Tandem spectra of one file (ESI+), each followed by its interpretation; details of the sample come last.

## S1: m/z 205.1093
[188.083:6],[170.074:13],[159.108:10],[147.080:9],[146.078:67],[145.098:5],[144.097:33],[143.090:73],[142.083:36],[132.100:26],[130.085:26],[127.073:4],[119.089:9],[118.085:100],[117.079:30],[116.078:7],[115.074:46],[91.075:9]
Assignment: Probably not a sample metabolite as such: calcium adduct ion, CaC6H19N3O2+. This scan alone may not settle the call. (p = 0.67). Eluted at 69 s.

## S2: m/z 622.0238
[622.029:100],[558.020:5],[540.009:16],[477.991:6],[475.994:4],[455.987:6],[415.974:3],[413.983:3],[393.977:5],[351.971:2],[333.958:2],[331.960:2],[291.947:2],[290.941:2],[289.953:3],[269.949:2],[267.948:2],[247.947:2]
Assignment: Likely inorganic or metal-containing ion. This scan alone may not settle the call. (p = 0.73). Eluted at 105 s.

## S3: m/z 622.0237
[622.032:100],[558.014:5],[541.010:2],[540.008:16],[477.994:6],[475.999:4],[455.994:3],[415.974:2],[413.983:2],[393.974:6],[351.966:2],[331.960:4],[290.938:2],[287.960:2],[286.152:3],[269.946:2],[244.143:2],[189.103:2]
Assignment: Likely inorganic or metal-containing ion. This scan alone may not settle the call. (p = 0.72). Eluted at 139 s.

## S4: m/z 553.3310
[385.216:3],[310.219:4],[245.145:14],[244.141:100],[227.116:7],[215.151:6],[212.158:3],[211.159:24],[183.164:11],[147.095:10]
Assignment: Likely formula C26H44N6O7 ([M+H]+, ion C26H45N6O7+). This scan alone may not settle the call. (p = 0.79). Eluted at 149 s.
Structure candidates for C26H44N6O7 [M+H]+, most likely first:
  CC(C)CC(N)C(=O)N1CCCC1C(=O)NC(C(=O)N1CCCC1C(=O)NC(CCC(N)=O)C(=O)O)C(C)C: 37%
  CCC(C)C(N)C(=O)N1CCCC1C(=O)NC(C(=O)N1CCCC1C(=O)NC(CCC(N)=O)C(=O)O)C(C)C (in silico): 3%
  other: 60%
Assigned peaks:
  215.151 = C9H19N4O2+
  244.141 = C9H18N5O3+
  310.219 = C21H28NO+

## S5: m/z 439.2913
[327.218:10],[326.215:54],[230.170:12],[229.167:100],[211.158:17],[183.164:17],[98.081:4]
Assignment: Likely formula C22H38N4O5 ([M+H]+, ion C22H39N4O5+). Likely class: Polypeptides. This scan alone may not settle the call. (p = 0.89). Eluted at 178 s.
Structure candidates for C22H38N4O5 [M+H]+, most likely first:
  CC(C)CC(N)C(=O)N1CCCC1C(=O)N1CCCC1C(=O)NC(CC(C)C)C(=O)O: 10%
  CCC(C)C(N)C(=O)N1CCCC1C(=O)N1CCCC1C(=O)NC(CC(C)C)C(=O)O (in silico): 5%
  CCC(C)C(N)C(=O)N1CCCC1C(=O)N1CCCC1C(=O)NC(C(=O)O)C(C)CC (in silico): 4%
  CCC(C)C(NC(=O)C1CCCN1C(=O)C1CCCN1C(=O)C(N)CC(C)C)C(=O)O (in silico): 3%
  other: 78%
Assigned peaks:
  229.167 = C10H21N4O2+
  326.215 = C21H28NO2+

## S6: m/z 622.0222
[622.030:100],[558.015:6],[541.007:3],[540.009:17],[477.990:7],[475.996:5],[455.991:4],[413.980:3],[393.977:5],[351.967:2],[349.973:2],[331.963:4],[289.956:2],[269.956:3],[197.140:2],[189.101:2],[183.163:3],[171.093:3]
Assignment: Likely inorganic or metal-containing ion. This scan alone may not settle the call. (p = 0.70). Eluted at 183 s.

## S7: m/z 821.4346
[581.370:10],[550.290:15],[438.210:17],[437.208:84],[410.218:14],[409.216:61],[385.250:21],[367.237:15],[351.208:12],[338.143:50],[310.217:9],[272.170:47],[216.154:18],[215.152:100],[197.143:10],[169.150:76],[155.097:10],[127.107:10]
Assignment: Likely formula C38H60N8O12 ([M+H]+, ion C38H61N8O12+). This scan alone may not settle the call. (p = 0.75). Eluted at 206 s.
Structure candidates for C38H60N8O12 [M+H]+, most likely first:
  CC(C)CC(NC(=O)C(NC(=O)C1CCCN1C(=O)C(CCC(=O)O)NC(=O)C1CCC(=O)N1)C(C)C)C(=O)NCC(=O)N1CCCC1C(=O)NC(C(=O)O)C(C)C (in silico): 14%
  other: 86%
Assigned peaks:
  215.152 = C9H19N4O2+

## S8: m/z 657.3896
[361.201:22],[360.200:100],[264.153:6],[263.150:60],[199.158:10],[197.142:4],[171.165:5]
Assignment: Likely CC(C)C(N)C(=O)NC(C(=O)NC(C(=O)N1CCCC1C(=O)N1CCCC1C(=O)NC(Cc1ccccc1)C(=O)O)C(C)C)C(C)C or a close isomer (C34H52N6O7, [M+H]+). (p = 0.76). Eluted at 218 s.
Structure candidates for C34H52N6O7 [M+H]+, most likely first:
  CC(C)C(N)C(=O)NC(C(=O)NC(C(=O)N1CCCC1C(=O)N1CCCC1C(=O)NC(Cc1ccccc1)C(=O)O)C(C)C)C(C)C: 76%
  other: 24%

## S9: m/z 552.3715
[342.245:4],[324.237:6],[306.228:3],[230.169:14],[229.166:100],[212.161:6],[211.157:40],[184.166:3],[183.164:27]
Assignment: Ion formula probably C28H50N5O6+. This scan alone may not settle the call. (p = 0.53). Eluted at 229 s.
Assigned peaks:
  211.157 = C10H19N4O+
  229.166 = C10H21N4O2+
  324.237 = C15H34NO6+
  342.245 = C22H32NO2+

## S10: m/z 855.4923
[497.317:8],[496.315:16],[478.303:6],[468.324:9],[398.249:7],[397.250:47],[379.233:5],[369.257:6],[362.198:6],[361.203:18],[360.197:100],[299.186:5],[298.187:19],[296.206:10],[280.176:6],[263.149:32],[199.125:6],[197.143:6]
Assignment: Likely formula C43H66N8O10 ([M+H]+, ion C43H67N8O10+). (p = 0.71). Eluted at 232 s.
Structure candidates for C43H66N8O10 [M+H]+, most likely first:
  CC(C)C(NC(=O)C(NC(=O)C1CCCN1C(=O)C(N)C(C)O)C(C)C)C(=O)NC(C(=O)N1CCCC1C(=O)N1CCCC1C(=O)NC(Cc1ccccc1)C(=O)O)C(C)C: 16%
  other: 84%

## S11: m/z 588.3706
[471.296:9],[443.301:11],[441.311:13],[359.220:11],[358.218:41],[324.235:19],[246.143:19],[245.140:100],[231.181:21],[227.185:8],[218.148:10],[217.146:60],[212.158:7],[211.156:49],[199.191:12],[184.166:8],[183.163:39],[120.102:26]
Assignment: Likely formula C31H49N5O6 ([M+H]+, ion C31H50N5O6+). This scan alone may not settle the call. (p = 0.79). Eluted at 241 s.
Structure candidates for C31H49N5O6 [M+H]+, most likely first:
  CCC(C)C(NC(=O)C(NC(=O)C1CCCN1C(=O)C(N)Cc1ccccc1)C(C)CC)C(=O)NC(C(=O)O)C(C)C: 11%
  CCC(C)C(NC(=O)C1CCCN1C(=O)C(N)Cc1ccccc1)C(=O)NC(CC(C)C)C(=O)NC(C(=O)O)C(C)C: 3%
  other: 86%
Assigned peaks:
  120.102 = C5H14NO2+
  199.191 = C10H23N4+
  211.156 = C10H19N4O+
  227.185 = C11H23N4O+
  231.181 = C10H23N4O2+
  324.235 = C22H30NO+
  358.218 = C20H28N3O3+
  471.296 = C26H39N4O4+

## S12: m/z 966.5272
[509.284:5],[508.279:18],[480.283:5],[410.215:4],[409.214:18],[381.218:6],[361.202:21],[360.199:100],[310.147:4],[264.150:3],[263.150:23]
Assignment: Ion formula probably C48H72N9O12+. This scan alone may not settle the call. (p = 0.72). Eluted at 249 s.

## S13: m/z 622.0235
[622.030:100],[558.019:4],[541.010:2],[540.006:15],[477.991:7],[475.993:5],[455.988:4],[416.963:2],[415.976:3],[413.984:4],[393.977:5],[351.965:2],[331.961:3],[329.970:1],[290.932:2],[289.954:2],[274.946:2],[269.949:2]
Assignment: Likely inorganic or metal-containing ion. This scan alone may not settle the call. (p = 0.65). Eluted at 333 s.

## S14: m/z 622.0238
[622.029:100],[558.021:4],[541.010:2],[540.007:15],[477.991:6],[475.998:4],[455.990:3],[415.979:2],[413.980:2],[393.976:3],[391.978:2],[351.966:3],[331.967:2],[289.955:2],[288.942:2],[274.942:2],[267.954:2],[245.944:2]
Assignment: Likely inorganic or metal-containing ion. This scan alone may not settle the call. (p = 0.74). Eluted at 375 s.

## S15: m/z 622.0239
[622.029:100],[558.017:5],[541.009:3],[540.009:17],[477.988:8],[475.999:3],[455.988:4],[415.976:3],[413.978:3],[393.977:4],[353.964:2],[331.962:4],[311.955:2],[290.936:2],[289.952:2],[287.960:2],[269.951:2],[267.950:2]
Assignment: Likely inorganic or metal-containing ion. This scan alone may not settle the call. (p = 0.71). Eluted at 411 s.

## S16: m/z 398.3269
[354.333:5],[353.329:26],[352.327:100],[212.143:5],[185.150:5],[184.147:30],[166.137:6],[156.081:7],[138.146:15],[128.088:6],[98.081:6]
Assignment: Ion formula probably C23H44NO4+. This scan alone may not settle the call. (p = 0.71). Eluted at 434 s.
Assigned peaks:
  156.081 = C11H10N+
  212.143 = C15H18N+
  352.327 = C22H42NO2+

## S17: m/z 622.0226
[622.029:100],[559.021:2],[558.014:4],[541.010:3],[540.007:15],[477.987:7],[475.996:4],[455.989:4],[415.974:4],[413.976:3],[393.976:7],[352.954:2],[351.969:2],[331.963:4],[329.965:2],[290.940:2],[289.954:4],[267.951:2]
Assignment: Likely inorganic or metal-containing ion. This scan alone may not settle the call. (p = 0.64). Eluted at 453 s.

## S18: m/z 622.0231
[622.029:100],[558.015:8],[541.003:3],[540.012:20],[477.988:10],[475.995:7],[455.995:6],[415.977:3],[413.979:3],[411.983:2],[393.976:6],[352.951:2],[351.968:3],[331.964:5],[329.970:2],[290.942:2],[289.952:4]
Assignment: Likely inorganic or metal-containing ion. This scan alone may not settle the call. (p = 0.74). Eluted at 566 s.

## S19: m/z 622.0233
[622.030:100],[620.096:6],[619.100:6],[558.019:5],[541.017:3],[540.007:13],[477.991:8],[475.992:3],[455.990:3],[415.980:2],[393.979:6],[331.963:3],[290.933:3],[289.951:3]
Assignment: Likely inorganic or metal-containing ion. This scan alone may not settle the call. (p = 0.76). Eluted at 606 s.

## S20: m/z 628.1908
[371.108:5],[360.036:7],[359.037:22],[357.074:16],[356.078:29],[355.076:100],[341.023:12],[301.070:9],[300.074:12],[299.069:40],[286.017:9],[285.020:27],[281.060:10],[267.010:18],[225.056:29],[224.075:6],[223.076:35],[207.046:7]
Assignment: The ion is C27H34NO16+. This scan alone may not settle the call. (p = 0.93). Eluted at 612 s.
Assigned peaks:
  223.076 = C15H11O2+
  225.056 = C14H9O3+
  299.069 = C20H11O3+
  355.076 = C8H19O15+
  360.036 = C16H10NO9+

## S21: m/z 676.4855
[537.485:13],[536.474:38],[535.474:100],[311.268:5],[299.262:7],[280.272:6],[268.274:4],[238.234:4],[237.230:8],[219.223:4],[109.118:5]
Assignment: Ion formula probably C36H71NO8P+. This scan alone may not settle the call. (p = 0.70). Eluted at 622 s.
Assigned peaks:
  535.474 = C34H63O4+

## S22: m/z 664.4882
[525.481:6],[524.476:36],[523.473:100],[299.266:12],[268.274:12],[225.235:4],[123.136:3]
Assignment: Ion formula probably C35H71NO8P+. This scan alone may not settle the call. (p = 0.71). Eluted at 635 s.
Assigned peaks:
  523.473 = C33H63O4+

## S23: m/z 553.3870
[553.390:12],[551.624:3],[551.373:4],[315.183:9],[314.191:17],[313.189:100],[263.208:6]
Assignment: Ion formula probably C30H58NaO5S+. This scan alone may not settle the call. Much of the strong signal is not assigned to this ion. Eluted at 689 s.

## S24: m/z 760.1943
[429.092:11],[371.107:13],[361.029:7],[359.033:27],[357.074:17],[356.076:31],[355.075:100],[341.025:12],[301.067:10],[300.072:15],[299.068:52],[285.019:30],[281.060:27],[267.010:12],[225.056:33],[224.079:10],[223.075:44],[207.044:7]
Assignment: Likely siloxane background ion. This scan alone may not settle the call. (p = 0.93). Eluted at 710 s.

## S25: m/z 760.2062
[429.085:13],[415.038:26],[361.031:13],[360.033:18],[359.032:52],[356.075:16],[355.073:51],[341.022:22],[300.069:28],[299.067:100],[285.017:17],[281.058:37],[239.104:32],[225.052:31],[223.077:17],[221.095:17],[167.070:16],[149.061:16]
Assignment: Likely siloxane background ion. This scan alone may not settle the call. (p = 0.92). Eluted at 714 s.

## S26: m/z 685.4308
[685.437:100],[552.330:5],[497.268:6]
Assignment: Ion formula probably C42H63NaO4P+. This ion alone may not settle the call. Eluted at 737 s.

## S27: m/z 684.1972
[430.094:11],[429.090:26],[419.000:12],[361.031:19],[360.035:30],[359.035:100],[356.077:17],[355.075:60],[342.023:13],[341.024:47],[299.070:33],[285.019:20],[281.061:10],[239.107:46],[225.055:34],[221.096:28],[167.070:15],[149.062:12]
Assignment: Likely siloxane background ion. This scan alone may not settle the call. (p = 0.89). Eluted at 761 s.

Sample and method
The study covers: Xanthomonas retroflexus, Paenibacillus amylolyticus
MS platform: microTOF LC
Study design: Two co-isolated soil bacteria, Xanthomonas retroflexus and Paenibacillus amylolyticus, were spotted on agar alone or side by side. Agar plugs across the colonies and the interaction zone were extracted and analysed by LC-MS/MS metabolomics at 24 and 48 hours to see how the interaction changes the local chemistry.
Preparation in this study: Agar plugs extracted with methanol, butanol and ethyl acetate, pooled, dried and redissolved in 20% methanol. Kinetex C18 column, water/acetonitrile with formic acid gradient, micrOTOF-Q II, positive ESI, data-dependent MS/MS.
Time: 48 h
Extract: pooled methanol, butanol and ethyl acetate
Medium: 50% tryptic soy agar
Title: Two-Species interaction through pH stabilisation
